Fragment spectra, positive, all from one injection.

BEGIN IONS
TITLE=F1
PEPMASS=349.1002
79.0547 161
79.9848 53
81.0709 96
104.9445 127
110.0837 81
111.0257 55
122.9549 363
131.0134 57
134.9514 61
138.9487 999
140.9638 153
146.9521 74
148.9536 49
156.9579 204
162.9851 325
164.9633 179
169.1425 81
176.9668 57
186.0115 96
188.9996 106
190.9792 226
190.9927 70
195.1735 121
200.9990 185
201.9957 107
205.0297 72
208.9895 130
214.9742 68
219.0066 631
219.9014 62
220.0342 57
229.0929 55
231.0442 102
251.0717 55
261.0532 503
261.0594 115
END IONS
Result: Formula: undetermined. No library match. Eluted at 1265 s. Energy setting: 15.

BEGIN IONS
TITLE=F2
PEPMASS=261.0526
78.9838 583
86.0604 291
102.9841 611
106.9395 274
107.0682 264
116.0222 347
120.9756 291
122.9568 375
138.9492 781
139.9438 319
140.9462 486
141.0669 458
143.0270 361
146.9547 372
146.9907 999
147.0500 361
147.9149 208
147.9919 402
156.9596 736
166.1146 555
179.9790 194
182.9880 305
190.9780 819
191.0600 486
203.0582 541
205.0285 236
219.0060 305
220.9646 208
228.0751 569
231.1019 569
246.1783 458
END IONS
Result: Precursor loses C3H6 to 219.0060. Formula: undetermined. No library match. Eluted at 1258 s. Energy setting: 15.

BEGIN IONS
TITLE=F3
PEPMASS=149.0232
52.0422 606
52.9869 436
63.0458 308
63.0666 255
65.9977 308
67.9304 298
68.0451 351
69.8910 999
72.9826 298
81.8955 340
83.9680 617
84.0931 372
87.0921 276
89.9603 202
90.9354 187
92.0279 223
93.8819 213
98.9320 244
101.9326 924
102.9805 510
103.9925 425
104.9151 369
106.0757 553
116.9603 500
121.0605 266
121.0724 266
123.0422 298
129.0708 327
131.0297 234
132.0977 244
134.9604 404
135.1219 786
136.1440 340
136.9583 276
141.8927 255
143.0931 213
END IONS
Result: Precursor loses C2H6O to 102.9805. Formula: undetermined. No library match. Eluted at 1256 s. Energy setting: 15.

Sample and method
Instrument: Waters SYNAPT G2-S
